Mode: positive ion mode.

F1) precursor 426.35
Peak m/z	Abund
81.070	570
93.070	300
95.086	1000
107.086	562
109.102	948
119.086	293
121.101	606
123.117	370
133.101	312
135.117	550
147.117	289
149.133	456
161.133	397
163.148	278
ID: Fragments with one fitting formula: 163.148 C12H19+, 161.133 C12H17+, 149.133 C11H17+, 147.117 C11H15+, 135.117 C10H15+, 123.117 C9H15+, 119.086 C9H11+, 109.102 C8H13+, 107.086 C8H11+, 95.086 C7H11+, 93.070 C7H9+, 81.070 C6H9+. Retention time: 6.1 min.

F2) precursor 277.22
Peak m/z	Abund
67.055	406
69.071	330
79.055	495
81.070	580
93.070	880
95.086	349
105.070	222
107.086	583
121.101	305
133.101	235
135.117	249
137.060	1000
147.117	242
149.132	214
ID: Fragments with one fitting formula: 69.071 C5H9+, 67.055 C5H7+. Retention time: 6.1 min.

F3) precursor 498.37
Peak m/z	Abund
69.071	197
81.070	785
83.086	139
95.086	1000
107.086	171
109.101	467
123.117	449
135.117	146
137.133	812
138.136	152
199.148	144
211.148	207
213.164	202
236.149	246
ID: Fragments with one fitting formula: 137.133 C10H17+, 135.117 C10H15+, 123.117 C9H15+, 109.101 C8H13+, 107.086 C8H11+, 95.086 C7H11+, 83.086 C6H11+, 81.070 C6H9+, 69.071 C5H9+. Retention time: 6.0 min.

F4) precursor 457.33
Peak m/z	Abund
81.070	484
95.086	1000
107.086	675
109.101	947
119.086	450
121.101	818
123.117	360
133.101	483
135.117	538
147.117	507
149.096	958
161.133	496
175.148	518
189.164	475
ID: Fragments with one fitting formula: 161.133 C12H17+, 149.096 C10H13O+, 147.117 C11H15+, 135.117 C10H15+, 123.117 C9H15+, 119.086 C9H11+, 109.101 C8H13+, 107.086 C8H11+, 95.086 C7H11+, 81.070 C6H9+. Retention time: 6.0 min.

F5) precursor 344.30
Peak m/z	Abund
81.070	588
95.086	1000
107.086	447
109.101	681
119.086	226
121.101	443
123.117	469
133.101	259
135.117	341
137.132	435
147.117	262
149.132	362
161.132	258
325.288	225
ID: Fragments with one fitting formula: 137.132 C10H17+, 135.117 C10H15+, 123.117 C9H15+, 119.086 C9H11+, 109.101 C8H13+, 107.086 C8H11+, 95.086 C7H11+, 81.070 C6H9+. Retention time: 6.2 min.

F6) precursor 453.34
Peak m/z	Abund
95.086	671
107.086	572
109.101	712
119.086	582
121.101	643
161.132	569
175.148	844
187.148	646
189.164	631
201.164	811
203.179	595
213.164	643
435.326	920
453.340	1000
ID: Fragments with one fitting formula: 161.132 C12H17+, 119.086 C9H11+, 109.101 C8H13+, 107.086 C8H11+, 95.086 C7H11+. Retention time: 6.1 min.

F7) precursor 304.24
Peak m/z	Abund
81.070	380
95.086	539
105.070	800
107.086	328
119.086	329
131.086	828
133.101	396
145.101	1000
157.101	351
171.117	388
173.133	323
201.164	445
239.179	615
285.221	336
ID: Fragments with one fitting formula: 173.133 C13H17+, 171.117 C13H15+, 157.101 C12H13+, 145.101 C11H13+, 131.086 C10H11+, 119.086 C9H11+, 107.086 C8H11+, 105.070 C8H9+, 95.086 C7H11+, 81.070 C6H9+. Retention time: 6.1 min.

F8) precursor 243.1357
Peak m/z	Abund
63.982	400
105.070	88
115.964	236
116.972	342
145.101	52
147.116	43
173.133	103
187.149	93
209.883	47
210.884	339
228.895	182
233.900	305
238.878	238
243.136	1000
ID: Fragments with one fitting formula: 173.133 C13H17+, 145.101 C11H13+, 105.070 C8H9+. Retention time: 6.1 min.

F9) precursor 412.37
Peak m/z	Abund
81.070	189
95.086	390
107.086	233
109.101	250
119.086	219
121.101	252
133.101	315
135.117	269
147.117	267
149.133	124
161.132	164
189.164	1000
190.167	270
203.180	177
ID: Fragments with one fitting formula: 161.132 C12H17+, 149.133 C11H17+, 147.117 C11H15+, 135.117 C10H15+, 119.086 C9H11+, 109.101 C8H13+, 107.086 C8H11+, 95.086 C7H11+, 81.070 C6H9+. Retention time: 6.2 min.

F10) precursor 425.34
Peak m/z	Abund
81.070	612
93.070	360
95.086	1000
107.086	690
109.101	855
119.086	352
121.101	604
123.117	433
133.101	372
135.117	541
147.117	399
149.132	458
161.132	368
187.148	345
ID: Fragments with one fitting formula: 161.132 C12H17+, 149.132 C11H17+, 147.117 C11H15+, 135.117 C10H15+, 123.117 C9H15+, 119.086 C9H11+, 109.101 C8H13+, 107.086 C8H11+, 95.086 C7H11+, 93.070 C7H9+, 81.070 C6H9+. Retention time: 6.1 min.

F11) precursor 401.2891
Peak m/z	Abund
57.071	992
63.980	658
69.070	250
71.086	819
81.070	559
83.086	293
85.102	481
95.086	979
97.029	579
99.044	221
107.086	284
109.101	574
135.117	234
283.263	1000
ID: Fragments with one fitting formula: 135.117 C10H15+, 109.101 C8H13+, 107.086 C8H11+, 99.044 C5H7O2+, 97.029 C5H5O2+, 95.086 C7H11+, 85.102 C6H13+, 83.086 C6H11+, 81.070 C6H9+, 71.086 C5H11+, 69.070 C5H9+. Retention time: 6.3 min.

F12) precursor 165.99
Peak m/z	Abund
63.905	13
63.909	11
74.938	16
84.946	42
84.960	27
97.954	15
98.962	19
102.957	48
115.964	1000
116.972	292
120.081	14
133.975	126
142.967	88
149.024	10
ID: Reads as inorganic or metal-containing ion. Confidence 0.80. Retention time: 6.0 min.

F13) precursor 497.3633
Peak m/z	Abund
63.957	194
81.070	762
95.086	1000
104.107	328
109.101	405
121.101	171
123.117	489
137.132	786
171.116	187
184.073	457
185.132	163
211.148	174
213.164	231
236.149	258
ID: Fragments with one fitting formula: 171.116 C13H15+, 137.132 C10H17+, 123.117 C9H15+, 109.101 C8H13+, 104.107 C5H14NO+, 95.086 C7H11+, 81.070 C6H9+. Possible markers: 104.107 (choline). Retention time: 6.0 min.

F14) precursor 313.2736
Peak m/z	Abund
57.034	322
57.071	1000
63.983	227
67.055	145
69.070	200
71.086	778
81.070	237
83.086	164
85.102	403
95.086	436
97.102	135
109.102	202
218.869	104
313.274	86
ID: Fragments with one fitting formula: 109.102 C8H13+, 97.102 C7H13+, 95.086 C7H11+, 85.102 C6H13+, 83.086 C6H11+, 81.070 C6H9+, 71.086 C5H11+, 69.070 C5H9+, 67.055 C5H7+. Retention time: 6.0 min.

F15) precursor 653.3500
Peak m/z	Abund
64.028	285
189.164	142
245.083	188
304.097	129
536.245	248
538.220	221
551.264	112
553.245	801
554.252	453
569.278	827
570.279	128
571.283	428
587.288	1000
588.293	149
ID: No confident match or formula. Retention time: 6.4 min.

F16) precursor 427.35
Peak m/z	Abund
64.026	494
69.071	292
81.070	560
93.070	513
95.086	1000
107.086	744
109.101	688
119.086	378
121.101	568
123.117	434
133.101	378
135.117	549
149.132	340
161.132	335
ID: Fragments with one fitting formula: 161.132 C12H17+, 149.132 C11H17+, 135.117 C10H15+, 123.117 C9H15+, 119.086 C9H11+, 109.101 C8H13+, 107.086 C8H11+, 95.086 C7H11+, 93.070 C7H9+, 81.070 C6H9+, 69.071 C5H9+. Retention time: 6.2 min.

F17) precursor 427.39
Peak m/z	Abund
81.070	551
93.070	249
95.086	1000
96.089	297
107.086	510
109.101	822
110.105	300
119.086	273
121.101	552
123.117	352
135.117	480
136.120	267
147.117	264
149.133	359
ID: Fragments with one fitting formula: 149.133 C11H17+, 147.117 C11H15+, 135.117 C10H15+, 123.117 C9H15+, 119.086 C9H11+, 109.101 C8H13+, 107.086 C8H11+, 95.086 C7H11+, 93.070 C7H9+, 81.070 C6H9+. Retention time: 6.3 min.

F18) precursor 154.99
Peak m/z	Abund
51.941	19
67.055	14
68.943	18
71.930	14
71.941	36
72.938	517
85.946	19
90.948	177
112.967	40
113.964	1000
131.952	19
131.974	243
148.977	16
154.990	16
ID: Reads as inorganic or metal-containing ion. Confidence 0.80. Retention time: 6.2 min.

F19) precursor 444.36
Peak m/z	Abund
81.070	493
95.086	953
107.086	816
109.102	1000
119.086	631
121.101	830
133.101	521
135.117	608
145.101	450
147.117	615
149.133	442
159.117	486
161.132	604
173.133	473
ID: Fragments with one fitting formula: 173.133 C13H17+, 161.132 C12H17+, 159.117 C12H15+, 149.133 C11H17+, 147.117 C11H15+, 145.101 C11H13+, 135.117 C10H15+, 119.086 C9H11+, 109.102 C8H13+, 107.086 C8H11+, 95.086 C7H11+, 81.070 C6H9+. Retention time: 6.2 min.

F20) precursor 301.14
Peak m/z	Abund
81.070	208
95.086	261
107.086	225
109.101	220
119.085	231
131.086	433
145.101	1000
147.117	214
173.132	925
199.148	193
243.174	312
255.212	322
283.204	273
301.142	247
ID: Fragments with one fitting formula: 173.132 C13H17+, 147.117 C11H15+, 145.101 C11H13+, 131.086 C10H11+, 119.085 C9H11+, 109.101 C8H13+, 107.086 C8H11+, 95.086 C7H11+, 81.070 C6H9+. Retention time: 6.0 min.

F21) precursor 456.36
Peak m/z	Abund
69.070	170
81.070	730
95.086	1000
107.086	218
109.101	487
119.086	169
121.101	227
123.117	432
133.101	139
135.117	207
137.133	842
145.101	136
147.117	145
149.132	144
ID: Fragments with one fitting formula: 149.132 C11H17+, 147.117 C11H15+, 145.101 C11H13+, 137.133 C10H17+, 135.117 C10H15+, 123.117 C9H15+, 119.086 C9H11+, 109.101 C8H13+, 107.086 C8H11+, 95.086 C7H11+, 81.070 C6H9+, 69.070 C5H9+. Retention time: 6.3 min.

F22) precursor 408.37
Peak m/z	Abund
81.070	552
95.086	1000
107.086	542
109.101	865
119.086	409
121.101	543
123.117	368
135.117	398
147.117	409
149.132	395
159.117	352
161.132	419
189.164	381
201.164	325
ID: Composition C30H47+; not identified further. What was isolated is the M+1 isotope of that ion. Confidence 0.92. Retention time: 6.3 min.

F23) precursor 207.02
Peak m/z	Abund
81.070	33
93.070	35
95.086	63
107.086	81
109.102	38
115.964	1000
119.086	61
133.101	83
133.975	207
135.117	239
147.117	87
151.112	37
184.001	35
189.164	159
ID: Unassigned. Retention time: 6.3 min.

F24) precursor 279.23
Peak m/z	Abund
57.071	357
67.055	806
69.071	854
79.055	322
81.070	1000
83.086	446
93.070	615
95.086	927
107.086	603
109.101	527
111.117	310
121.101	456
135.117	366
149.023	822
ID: Fragments with one fitting formula: 135.117 C10H15+, 111.117 C8H15+, 83.086 C6H11+, 79.055 C6H7+, 69.071 C5H9+, 67.055 C5H7+, 57.071 C4H9+. Retention time: 6.3 min.

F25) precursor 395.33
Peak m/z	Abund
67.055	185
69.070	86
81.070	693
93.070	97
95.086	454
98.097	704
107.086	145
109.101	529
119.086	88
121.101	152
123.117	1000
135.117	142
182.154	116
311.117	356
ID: Fragments with one fitting formula: 135.117 C10H15+, 123.117 C9H15+, 119.086 C9H11+, 109.101 C8H13+, 107.086 C8H11+, 98.097 C6H12N+, 95.086 C7H11+, 93.070 C7H9+, 81.070 C6H9+, 69.070 C5H9+, 67.055 C5H7+. Retention time: 6.2 min.

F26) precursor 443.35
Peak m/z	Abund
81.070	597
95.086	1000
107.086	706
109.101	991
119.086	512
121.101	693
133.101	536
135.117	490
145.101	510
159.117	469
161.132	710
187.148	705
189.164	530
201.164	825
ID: Fragments with one fitting formula: 161.132 C12H17+, 159.117 C12H15+, 145.101 C11H13+, 135.117 C10H15+, 119.086 C9H11+, 109.101 C8H13+, 107.086 C8H11+, 95.086 C7H11+, 81.070 C6H9+. Retention time: 6.1 min.

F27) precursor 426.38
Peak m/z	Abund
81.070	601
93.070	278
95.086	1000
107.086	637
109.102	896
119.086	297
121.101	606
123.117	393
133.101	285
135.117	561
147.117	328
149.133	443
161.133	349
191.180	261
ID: Fragments with one fitting formula: 161.133 C12H17+, 149.133 C11H17+, 147.117 C11H15+, 135.117 C10H15+, 123.117 C9H15+, 119.086 C9H11+, 109.102 C8H13+, 107.086 C8H11+, 95.086 C7H11+, 93.070 C7H9+, 81.070 C6H9+. Retention time: 6.1 min.

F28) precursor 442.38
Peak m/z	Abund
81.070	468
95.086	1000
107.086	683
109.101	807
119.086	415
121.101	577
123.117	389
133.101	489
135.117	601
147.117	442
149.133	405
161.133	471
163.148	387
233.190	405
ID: Fragments with one fitting formula: 163.148 C12H19+, 161.133 C12H17+, 149.133 C11H17+, 147.117 C11H15+, 135.117 C10H15+, 123.117 C9H15+, 119.086 C9H11+, 109.101 C8H13+, 107.086 C8H11+, 95.086 C7H11+, 81.070 C6H9+. Retention time: 6.1 min.

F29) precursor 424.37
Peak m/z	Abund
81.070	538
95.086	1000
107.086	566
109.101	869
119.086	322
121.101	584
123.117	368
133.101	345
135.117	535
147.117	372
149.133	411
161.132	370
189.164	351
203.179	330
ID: Fragments with one fitting formula: 161.132 C12H17+, 149.133 C11H17+, 147.117 C11H15+, 135.117 C10H15+, 123.117 C9H15+, 119.086 C9H11+, 109.101 C8H13+, 107.086 C8H11+, 95.086 C7H11+, 81.070 C6H9+. Retention time: 6.1 min.

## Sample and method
Species: Euphorbiaceae
Mass spectrometer: Q-Exactive Plus
Preparation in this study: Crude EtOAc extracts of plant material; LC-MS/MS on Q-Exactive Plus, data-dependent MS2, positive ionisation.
Material: plant crude extract
Method: Q-Exactive Plus, ddMS2, positive mode
Extract: ethyl acetate
Setting: New Caledonia
Study: New Caledonian Euphorbiaceae part2
Accession: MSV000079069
